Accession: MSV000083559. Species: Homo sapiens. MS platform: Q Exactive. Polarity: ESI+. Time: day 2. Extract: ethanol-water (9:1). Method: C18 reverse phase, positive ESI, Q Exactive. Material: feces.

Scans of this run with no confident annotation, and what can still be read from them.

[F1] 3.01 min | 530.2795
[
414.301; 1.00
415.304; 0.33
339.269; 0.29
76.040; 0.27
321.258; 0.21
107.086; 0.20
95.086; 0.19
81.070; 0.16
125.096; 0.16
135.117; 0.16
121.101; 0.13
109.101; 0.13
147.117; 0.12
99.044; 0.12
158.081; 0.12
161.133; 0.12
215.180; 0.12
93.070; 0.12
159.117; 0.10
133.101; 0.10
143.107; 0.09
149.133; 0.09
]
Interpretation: Composition C26H44NO8S+; not identified further.
Assigned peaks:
- m/z 76.040 C2H6NO2+
- m/z 81.070 C6H9+
- m/z 93.070 C7H9+
- m/z 95.086 C7H11+
- m/z 99.044 C5H7O2+
- m/z 107.086 C8H11+
- m/z 109.101 C8H13+
- m/z 121.101 C9H13+
- m/z 125.096 C8H13O+
- m/z 133.101 C10H13+
- m/z 135.117 C10H15+
- m/z 143.107 C8H15O2+
- m/z 147.117 C11H15+
- m/z 149.133 C11H17+
- m/z 158.081 C7H12NO3+
- m/z 159.117 C12H15+
- m/z 161.133 C12H17+
- m/z 215.180 C16H23+
- m/z 321.258 C24H33+
- m/z 339.269 C24H35O+ loss of C2H9NO7S

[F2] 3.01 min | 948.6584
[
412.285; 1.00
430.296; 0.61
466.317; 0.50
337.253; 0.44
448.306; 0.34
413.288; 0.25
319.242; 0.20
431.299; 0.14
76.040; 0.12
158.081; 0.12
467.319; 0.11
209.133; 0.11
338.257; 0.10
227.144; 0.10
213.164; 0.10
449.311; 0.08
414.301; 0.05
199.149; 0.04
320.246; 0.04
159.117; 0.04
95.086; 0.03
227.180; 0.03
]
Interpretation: [2M+NH4]+ of C26H43NO6; probably glycocholic acid, CC(CCC(=O)NCC(=O)O)C1CCC2C3C(O)CC4CC(O)CCC4(C)C3CC(O)C12C or a near isomer. Class: Steroids and steroid derivatives. Another ion of the same compound would help confirm this.
Assigned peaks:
- m/z 76.040 C2H6NO2+
- m/z 158.081 C7H12NO3+
- m/z 199.149 C15H19+
- m/z 209.133 C16H17+
- m/z 213.164 C16H21+
- m/z 227.144 C16H19O+
- m/z 319.242 C24H31+
- m/z 337.253 C24H33O+
- m/z 412.285 C26H38NO3+
- m/z 414.301 C26H40NO3+
- m/z 430.296 C26H40NO4+
- m/z 448.306 C26H42NO5+
- m/z 466.317 C26H44NO6+

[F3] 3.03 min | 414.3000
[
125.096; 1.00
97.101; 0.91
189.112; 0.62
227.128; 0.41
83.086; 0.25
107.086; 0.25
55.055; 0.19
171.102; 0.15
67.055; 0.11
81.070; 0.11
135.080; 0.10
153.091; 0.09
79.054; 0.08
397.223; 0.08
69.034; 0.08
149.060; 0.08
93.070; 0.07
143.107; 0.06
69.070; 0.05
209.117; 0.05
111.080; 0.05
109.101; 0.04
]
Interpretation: Best ion formula, uncertain: C26H40NO3+. Possibly formed in the source.
Assigned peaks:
- m/z 55.055 C4H7+
- m/z 67.055 C5H7+
- m/z 69.034 C4H5O+
- m/z 69.070 C5H9+
- m/z 79.054 C6H7+
- m/z 81.070 C6H9+
- m/z 83.086 C6H11+
- m/z 93.070 C7H9+
- m/z 97.101 C7H13+
- m/z 107.086 C8H11+
- m/z 109.101 C8H13+
- m/z 111.080 C7H11O+
- m/z 125.096 C8H13O+
- m/z 135.080 C9H11O+
- m/z 143.107 C8H15O2+
- m/z 149.060 C9H9O2+
- m/z 153.091 C9H13O2+
- m/z 171.102 C9H15O3+
- m/z 209.117 C12H17O3+

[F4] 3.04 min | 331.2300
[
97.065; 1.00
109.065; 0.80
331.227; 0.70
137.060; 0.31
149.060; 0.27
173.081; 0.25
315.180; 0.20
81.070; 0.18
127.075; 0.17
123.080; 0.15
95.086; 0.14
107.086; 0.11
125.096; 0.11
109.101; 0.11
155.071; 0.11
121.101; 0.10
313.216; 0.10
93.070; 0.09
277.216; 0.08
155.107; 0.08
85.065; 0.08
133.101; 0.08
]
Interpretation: Ranked ion formulas (unconfirmed): C18H35O3S+, score 0.50. Under C18H35O3S+: assigned ions: 277.216 C18H29O2+, 155.107 C9H15O2+, 155.071 C8H11O3+, 137.060 C8H9O2+, 133.101 C10H13+, 127.075 C7H11O2+, 125.096 C8H13O+, 123.080 C8H11O+, 121.101 C9H13+, 109.101 C8H13+, 109.065 C7H9O+, 107.086 C8H11+, 97.065 C6H9O+, 95.086 C7H11+, 93.070 C7H9+, 85.065 C5H9O+, 81.070 C6H9+. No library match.

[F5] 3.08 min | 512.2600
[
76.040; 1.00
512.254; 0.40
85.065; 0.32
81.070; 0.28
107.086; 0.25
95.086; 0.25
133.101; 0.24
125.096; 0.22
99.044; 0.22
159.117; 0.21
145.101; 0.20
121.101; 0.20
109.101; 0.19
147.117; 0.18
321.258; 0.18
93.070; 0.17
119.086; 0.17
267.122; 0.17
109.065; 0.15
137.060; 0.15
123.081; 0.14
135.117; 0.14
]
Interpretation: By mass alone: 159.117 C12H15+, 147.117 C11H15+, 145.101 C11H13+, 135.117 C10H15+, 133.101 C10H13+, 121.101 C9H13+, 119.086 C9H11+, 109.101 C8H13+, 107.086 C8H11+, 95.086 C7H11+, 93.070 C7H9+, 85.065 C5H9O+, 81.070 C6H9+, 76.040 C2H6NO2+. No confident formula. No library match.

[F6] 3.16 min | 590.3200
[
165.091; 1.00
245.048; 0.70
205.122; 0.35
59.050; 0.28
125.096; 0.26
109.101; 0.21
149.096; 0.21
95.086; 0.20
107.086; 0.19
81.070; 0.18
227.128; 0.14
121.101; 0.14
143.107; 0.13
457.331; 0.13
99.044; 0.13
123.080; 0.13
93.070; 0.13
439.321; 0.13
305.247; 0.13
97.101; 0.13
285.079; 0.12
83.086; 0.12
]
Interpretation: By mass alone: 121.101 C9H13+, 109.101 C8H13+, 107.086 C8H11+, 97.101 C7H13+, 95.086 C7H11+, 93.070 C7H9+, 83.086 C6H11+, 81.070 C6H9+, 59.050 C3H7O+. No confident formula. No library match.

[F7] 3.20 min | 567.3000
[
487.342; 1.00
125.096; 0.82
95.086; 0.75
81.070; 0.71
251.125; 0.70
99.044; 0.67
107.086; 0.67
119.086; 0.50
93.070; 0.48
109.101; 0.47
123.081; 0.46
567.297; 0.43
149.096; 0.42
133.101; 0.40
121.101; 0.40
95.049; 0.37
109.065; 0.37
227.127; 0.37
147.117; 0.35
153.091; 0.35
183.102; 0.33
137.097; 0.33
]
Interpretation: Mass differences fit SO3 to 487.342. By mass alone: 149.096 C10H13O+, 147.117 C11H15+, 137.097 C9H13O+, 133.101 C10H13+, 121.101 C9H13+, 119.086 C9H11+, 109.101 C8H13+, 107.086 C8H11+, 95.086 C7H11+, 93.070 C7H9+, 81.070 C6H9+. Ranked ion formulas (unconfirmed): C30H47O8S+, score 0.33. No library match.

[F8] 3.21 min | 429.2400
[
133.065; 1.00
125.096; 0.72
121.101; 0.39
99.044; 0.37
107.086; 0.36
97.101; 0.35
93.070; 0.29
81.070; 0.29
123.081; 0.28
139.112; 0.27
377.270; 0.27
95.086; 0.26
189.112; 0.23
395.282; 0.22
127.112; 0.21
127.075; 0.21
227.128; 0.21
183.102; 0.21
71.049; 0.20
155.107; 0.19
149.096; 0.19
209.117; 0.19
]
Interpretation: By mass alone: 155.107 C9H15O2+, 149.096 C10H13O+, 121.101 C9H13+, 107.086 C8H11+, 97.101 C7H13+, 95.086 C7H11+, 93.070 C7H9+, 81.070 C6H9+, 71.049 C4H7O+. Ranked ion formulas (unconfirmed): C22H38O6P+, score 0.38. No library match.

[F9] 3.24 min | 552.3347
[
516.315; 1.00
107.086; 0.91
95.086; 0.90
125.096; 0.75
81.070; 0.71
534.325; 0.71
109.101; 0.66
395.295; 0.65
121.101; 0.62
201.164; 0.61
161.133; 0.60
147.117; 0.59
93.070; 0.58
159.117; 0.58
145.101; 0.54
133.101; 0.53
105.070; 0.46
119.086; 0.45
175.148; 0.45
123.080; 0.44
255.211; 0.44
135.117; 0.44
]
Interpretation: Composition C30H50NO6S+; not identified further. Class: Steroids and steroid derivatives. This scan alone may not settle the call.
Assigned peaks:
- m/z 81.070 C6H9+
- m/z 93.070 C7H9+
- m/z 95.086 C7H11+
- m/z 105.070 C8H9+
- m/z 107.086 C8H11+
- m/z 109.101 C8H13+
- m/z 119.086 C9H11+
- m/z 121.101 C9H13+
- m/z 123.080 C8H11O+
- m/z 125.096 C8H13O+
- m/z 133.101 C10H13+
- m/z 135.117 C10H15+
- m/z 145.101 C11H13+
- m/z 147.117 C11H15+
- m/z 159.117 C12H15+
- m/z 161.133 C12H17+
- m/z 175.148 C13H19+
- m/z 201.164 C15H21+
- m/z 255.211 C19H27+
- m/z 395.295 C27H39O2+ loss of C3H11NO4S
- m/z 516.315 C30H46NO4S+ loss of 2 H2O
- m/z 534.325 C30H48NO5S+ loss of H2O

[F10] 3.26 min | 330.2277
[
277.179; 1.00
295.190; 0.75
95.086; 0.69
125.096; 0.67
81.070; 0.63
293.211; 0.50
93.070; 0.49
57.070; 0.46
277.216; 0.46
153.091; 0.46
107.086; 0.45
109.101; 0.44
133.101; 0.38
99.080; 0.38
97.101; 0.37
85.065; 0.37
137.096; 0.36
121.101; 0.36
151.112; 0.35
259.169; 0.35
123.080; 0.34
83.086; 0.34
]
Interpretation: Best ion formula, uncertain: C17H32NO5+. Another ion of the same compound would help confirm this.
Assigned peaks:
- m/z 57.070 C4H9+
- m/z 81.070 C6H9+
- m/z 83.086 C6H11+
- m/z 85.065 C5H9O+
- m/z 93.070 C7H9+
- m/z 95.086 C7H11+
- m/z 97.101 C7H13+
- m/z 99.080 C6H11O+
- m/z 107.086 C8H11+
- m/z 109.101 C8H13+
- m/z 121.101 C9H13+
- m/z 123.080 C8H11O+
- m/z 125.096 C8H13O+
- m/z 133.101 C10H13+ loss of C7H19NO5
- m/z 137.096 C9H13O+ loss of C8H19NO4
- m/z 151.112 C10H15O+ loss of C7H17NO4
- m/z 153.091 C9H13O2+ loss of C8H19NO3
- m/z 259.169 C17H23O2+ loss of H9NO3
- m/z 277.179 C17H25O3+ loss of 2 H2O + NH3
- m/z 295.190 C17H27O4+ loss of H2O + NH3

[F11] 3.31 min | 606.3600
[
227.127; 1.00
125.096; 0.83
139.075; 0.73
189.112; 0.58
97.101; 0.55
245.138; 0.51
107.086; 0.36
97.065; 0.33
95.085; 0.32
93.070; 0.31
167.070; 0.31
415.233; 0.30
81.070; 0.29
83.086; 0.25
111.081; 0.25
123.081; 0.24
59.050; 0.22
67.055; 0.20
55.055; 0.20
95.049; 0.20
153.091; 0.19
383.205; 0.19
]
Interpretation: By mass alone: 107.086 C8H11+, 97.101 C7H13+, 95.085 C7H11+, 95.049 C6H7O+, 93.070 C7H9+, 83.086 C6H11+, 81.070 C6H9+, 67.055 C5H7+, 59.050 C3H7O+, 55.055 C4H7+. Ranked ion formulas (unconfirmed): C31H53NNaO9+, score 0.11. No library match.

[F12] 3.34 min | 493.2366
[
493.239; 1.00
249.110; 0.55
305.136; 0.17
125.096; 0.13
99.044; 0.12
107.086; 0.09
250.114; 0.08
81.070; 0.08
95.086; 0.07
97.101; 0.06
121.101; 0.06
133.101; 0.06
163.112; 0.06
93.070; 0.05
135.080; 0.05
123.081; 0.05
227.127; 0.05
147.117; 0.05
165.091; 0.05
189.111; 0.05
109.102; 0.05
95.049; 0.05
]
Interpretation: By mass alone: 147.117 C11H15+, 133.101 C10H13+, 123.081 C8H11O+, 121.101 C9H13+, 109.102 C8H13+, 107.086 C8H11+, 97.101 C7H13+, 95.086 C7H11+, 95.049 C6H7O+, 93.070 C7H9+, 81.070 C6H9+. No confident formula. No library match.

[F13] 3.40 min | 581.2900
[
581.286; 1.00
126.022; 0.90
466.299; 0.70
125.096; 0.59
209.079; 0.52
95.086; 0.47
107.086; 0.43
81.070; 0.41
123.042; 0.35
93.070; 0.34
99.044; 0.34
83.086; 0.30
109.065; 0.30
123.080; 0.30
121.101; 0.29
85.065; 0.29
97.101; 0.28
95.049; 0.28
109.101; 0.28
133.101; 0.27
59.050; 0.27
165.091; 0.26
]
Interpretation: By mass alone: 133.101 C10H13+, 121.101 C9H13+, 109.101 C8H13+, 109.065 C7H9O+, 107.086 C8H11+, 97.101 C7H13+, 95.086 C7H11+, 93.070 C7H9+, 85.065 C5H9O+, 83.086 C6H11+, 81.070 C6H9+, 59.050 C3H7O+. No confident formula. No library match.

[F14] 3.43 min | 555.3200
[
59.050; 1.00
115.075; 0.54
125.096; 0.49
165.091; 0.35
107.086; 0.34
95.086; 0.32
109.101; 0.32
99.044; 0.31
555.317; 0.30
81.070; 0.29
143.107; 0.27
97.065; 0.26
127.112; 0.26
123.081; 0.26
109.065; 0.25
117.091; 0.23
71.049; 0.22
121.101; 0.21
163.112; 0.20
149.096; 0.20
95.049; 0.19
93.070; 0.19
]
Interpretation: By mass alone: 121.101 C9H13+, 109.101 C8H13+, 107.086 C8H11+, 97.065 C6H9O+, 95.086 C7H11+, 93.070 C7H9+, 81.070 C6H9+, 71.049 C4H7O+, 59.050 C3H7O+. No confident formula. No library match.

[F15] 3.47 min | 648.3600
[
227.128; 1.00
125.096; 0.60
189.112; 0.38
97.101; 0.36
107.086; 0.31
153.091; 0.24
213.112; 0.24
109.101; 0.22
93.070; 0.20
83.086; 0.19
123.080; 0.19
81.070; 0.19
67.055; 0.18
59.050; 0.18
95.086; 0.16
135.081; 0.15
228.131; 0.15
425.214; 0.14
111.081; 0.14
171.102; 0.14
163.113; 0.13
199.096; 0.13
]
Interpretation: By mass alone: 163.113 C11H15O+, 135.081 C9H11O+, 111.081 C7H11O+, 109.101 C8H13+, 107.086 C8H11+, 97.101 C7H13+, 95.086 C7H11+, 93.070 C7H9+, 83.086 C6H11+, 81.070 C6H9+, 67.055 C5H7+, 59.050 C3H7O+. Ranked ion formulas (unconfirmed): C31H54NO13+, score 0.45. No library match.

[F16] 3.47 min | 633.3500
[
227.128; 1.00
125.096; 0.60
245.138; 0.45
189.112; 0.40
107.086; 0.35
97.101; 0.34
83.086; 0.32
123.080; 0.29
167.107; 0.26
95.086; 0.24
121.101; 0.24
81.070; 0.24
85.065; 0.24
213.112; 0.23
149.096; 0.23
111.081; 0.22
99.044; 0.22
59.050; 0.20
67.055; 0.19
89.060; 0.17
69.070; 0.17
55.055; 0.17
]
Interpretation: By mass alone: 121.101 C9H13+, 107.086 C8H11+, 97.101 C7H13+, 95.086 C7H11+, 89.060 C4H9O2+, 83.086 C6H11+, 81.070 C6H9+, 69.070 C5H9+, 67.055 C5H7+, 59.050 C3H7O+, 55.055 C4H7+. Possible markers: 89.060 (polyethylene glycol unit). Ranked ion formulas (unconfirmed): C31H53O13+, score 0.23. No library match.

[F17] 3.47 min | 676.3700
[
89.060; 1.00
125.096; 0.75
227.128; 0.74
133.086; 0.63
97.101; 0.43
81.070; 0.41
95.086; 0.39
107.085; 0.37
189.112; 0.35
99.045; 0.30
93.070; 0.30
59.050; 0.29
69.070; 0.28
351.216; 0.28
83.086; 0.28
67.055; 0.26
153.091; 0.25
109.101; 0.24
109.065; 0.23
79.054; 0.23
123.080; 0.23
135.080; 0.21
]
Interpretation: By mass alone: 109.101 C8H13+, 107.085 C8H11+, 99.045 C5H7O2+, 97.101 C7H13+, 95.086 C7H11+, 93.070 C7H9+, 89.060 C4H9O2+, 83.086 C6H11+, 81.070 C6H9+, 79.054 C6H7+, 69.070 C5H9+, 67.055 C5H7+, 59.050 C3H7O+. Possible markers: 89.060 (polyethylene glycol unit). Ranked ion formulas (unconfirmed): C36H54NO11+, score 0.40. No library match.

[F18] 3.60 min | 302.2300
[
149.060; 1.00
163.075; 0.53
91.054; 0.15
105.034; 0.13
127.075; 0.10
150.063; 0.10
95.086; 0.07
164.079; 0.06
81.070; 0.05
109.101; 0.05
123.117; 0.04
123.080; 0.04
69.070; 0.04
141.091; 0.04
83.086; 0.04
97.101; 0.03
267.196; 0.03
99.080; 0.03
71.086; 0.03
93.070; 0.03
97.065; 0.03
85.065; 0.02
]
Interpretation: By mass alone: 95.086 C7H11+, 91.054 C7H7+. No confident formula. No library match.

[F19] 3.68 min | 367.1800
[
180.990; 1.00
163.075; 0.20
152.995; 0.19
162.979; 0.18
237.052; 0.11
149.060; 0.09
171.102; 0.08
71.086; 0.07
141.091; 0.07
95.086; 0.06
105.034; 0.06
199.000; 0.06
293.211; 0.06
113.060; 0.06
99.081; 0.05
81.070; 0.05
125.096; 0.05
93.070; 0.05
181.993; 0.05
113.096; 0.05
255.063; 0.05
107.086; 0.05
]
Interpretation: By mass alone: 95.086 C7H11+, 81.070 C6H9+, 71.086 C5H11+. No confident formula. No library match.

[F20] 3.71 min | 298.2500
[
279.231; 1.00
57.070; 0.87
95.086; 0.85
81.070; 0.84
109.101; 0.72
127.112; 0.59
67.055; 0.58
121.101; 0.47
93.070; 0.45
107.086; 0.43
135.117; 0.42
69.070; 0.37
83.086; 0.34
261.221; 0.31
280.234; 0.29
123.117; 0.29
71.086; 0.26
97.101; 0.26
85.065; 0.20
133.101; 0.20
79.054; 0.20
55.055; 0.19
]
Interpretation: By mass alone: 135.117 C10H15+, 133.101 C10H13+, 123.117 C9H15+, 121.101 C9H13+, 109.101 C8H13+, 107.086 C8H11+, 97.101 C7H13+, 95.086 C7H11+, 93.070 C7H9+, 83.086 C6H11+, 81.070 C6H9+, 79.054 C6H7+, 71.086 C5H11+, 69.070 C5H9+, 67.055 C5H7+, 57.070 C4H9+, 55.055 C4H7+. Ranked ion formulas (unconfirmed): C16H32N3O2+, score 0.10. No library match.

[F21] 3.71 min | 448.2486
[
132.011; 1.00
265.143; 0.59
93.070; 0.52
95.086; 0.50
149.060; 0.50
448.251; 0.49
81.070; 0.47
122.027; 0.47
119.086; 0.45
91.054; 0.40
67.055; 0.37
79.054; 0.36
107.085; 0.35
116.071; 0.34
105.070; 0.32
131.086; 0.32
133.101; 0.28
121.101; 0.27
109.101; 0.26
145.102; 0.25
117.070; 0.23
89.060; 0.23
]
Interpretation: By mass alone: 145.102 C11H13+, 133.101 C10H13+, 131.086 C10H11+, 121.101 C9H13+, 119.086 C9H11+, 117.070 C9H9+, 116.071 C5H10NO2+, 109.101 C8H13+, 107.085 C8H11+, 105.070 C8H9+, 95.086 C7H11+, 93.070 C7H9+, 91.054 C7H7+, 89.060 C4H9O2+, 81.070 C6H9+, 79.054 C6H7+, 67.055 C5H7+. Possible markers: 91.054 (benzyl or tropylium), 89.060 (polyethylene glycol unit). Ranked ion formulas (unconfirmed): C20H38N3O6S+, score 0.30. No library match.

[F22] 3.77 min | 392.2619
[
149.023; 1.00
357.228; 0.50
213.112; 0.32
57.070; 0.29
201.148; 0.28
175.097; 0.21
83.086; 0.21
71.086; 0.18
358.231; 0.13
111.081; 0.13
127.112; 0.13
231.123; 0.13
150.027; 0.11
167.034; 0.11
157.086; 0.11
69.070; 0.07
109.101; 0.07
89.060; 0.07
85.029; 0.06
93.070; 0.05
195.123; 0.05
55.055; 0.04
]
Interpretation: Best ion formula, uncertain: C19H38NO7+.
Assigned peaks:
- m/z 55.055 C4H7+
- m/z 57.070 C4H9+
- m/z 69.070 C5H9+
- m/z 71.086 C5H11+
- m/z 83.086 C6H11+
- m/z 85.029 C4H5O2+
- m/z 89.060 C4H9O2+
- m/z 93.070 C7H9+
- m/z 109.101 C8H13+
- m/z 111.081 C7H11O+
- m/z 127.112 C8H15O+
- m/z 149.023 C8H5O3+
- m/z 157.086 C8H13O3+
- m/z 167.034 C8H7O4+
- m/z 175.097 C8H15O4+
- m/z 195.123 C8H19O5+ loss of C11H19NO2
- m/z 201.148 C11H21O3+ loss of C8H17NO4
- m/z 213.112 C11H17O4+ loss of C8H21NO3
- m/z 231.123 C11H19O5+ loss of C8H19NO2
- m/z 357.228 C19H33O6+ loss of H2O + NH3
